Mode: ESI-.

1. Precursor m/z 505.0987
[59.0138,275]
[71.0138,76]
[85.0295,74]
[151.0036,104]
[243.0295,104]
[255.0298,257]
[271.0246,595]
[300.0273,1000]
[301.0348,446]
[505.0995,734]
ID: [M-H]- of C23H22O13; a weak lead is Quercetin-3-O-glucosyl-6''-acetate, CC(=O)OCC1OC(Oc2c(-c3ccc(O)c(O)c3)oc3cc(O)cc(O)c3c2=O)C(O)C(O)C1O or something close to it. Collision energy 27.5.

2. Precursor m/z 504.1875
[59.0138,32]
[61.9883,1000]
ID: Tentative composition C25H30NO10-. Collision energy 27.5.

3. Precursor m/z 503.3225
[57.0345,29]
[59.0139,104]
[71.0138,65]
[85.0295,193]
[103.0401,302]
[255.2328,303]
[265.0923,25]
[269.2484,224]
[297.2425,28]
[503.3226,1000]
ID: Tentative composition C26H47O9-. Collision energy 27.5.
Possible structures for C26H48O9 [M-H]- (probability): CCCCCCCC(O)CC(=O)C(C(=O)O)(C(O)CCCCCCC)C1OC(C)C(O)C(O)C1O, p=0.10; none of these, p=0.90

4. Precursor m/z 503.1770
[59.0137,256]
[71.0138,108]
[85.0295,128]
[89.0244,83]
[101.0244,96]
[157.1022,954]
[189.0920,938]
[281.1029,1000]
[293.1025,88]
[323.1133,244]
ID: Mass differences fit C6H12O6 to 323.1133. Likely formula C20H28O11 ([M+CH3COO]-, ion C22H31O13-). Collision energy 27.5.

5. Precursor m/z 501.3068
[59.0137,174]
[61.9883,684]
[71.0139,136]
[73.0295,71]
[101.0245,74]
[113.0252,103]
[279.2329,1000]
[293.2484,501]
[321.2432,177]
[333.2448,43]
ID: Mass differences fit C6H12O6 to 321.2432. Tentative composition C26H45O9-. Collision energy 27.5.

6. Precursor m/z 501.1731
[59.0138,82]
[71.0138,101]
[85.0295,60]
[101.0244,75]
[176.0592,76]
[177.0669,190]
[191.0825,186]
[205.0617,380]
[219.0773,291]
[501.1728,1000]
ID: Mass differences fit C12H20O10 to 177.0669. Tentative composition C21H29N2O12-. Collision energy 27.5.

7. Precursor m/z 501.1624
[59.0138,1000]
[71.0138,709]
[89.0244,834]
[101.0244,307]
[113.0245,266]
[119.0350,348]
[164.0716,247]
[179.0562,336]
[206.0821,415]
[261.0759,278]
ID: Likely formula C22H30O13 ([M-H]-, ion C22H29O13-). Collision energy 27.5.

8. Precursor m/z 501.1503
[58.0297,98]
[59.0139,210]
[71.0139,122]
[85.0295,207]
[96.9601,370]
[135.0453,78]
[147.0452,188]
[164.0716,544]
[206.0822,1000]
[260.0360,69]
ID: By mass alone: 85.0295 C4H5O2-, 71.0139 C3H3O2-, 59.0139 C2H3O2-. Formula candidates: C28H25N2O5S-, score 0.11. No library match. Collision energy 27.5.

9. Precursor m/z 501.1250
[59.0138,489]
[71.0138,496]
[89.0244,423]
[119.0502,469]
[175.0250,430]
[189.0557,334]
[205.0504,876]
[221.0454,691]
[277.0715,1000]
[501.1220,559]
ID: By mass alone: 119.0502 C8H7O-, 71.0138 C3H3O2-, 59.0138 C2H3O2-. Formula candidates: C15H26N4O13P-, score 0.19. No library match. Collision energy 27.5.

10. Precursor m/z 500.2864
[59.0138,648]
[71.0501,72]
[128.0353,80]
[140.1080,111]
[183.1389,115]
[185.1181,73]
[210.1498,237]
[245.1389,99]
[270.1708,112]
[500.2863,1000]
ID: Likely formula C25H43NO9 ([M-H]-, ion C25H42NO9-). Collision energy 27.5.

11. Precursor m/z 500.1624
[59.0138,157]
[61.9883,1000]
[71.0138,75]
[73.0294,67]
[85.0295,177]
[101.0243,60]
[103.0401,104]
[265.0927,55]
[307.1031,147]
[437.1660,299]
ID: By mass alone: 103.0401 C4H7O3-, 85.0295 C4H5O2-, 59.0138 C2H3O2-. No formula scored well. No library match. Collision energy 27.5.

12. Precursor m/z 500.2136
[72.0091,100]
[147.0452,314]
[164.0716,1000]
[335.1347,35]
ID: Tentative composition C23H34NO11-. Collision energy 27.5.

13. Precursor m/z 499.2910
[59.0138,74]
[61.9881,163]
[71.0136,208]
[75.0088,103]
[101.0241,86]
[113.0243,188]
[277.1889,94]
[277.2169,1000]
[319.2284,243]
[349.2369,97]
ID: Mass differences fit C6H12O6 to 319.2284. Tentative composition C26H43O9-. Collision energy 27.5.

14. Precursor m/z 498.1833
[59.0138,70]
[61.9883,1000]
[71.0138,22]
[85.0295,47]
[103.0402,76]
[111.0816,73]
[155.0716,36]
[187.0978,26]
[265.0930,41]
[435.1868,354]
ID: By mass alone: 111.0816 C7H11O-, 103.0402 C4H7O3-, 59.0138 C2H3O2-. No formula scored well. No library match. Collision energy 27.5.

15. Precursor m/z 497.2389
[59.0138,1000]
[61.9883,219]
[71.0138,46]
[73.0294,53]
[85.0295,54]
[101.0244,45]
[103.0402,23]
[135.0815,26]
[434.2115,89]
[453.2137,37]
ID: By mass alone: 85.0295 C4H5O2-, 73.0294 C3H5O2-, 59.0138 C2H3O2-. No formula scored well. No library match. Collision energy 27.5.

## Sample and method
Organism listed for the study: Melia azedarach
Acquired on: Q Exactive
Study: Reference metabolome of Melia azedarach, several tissues, redundant spectra removed
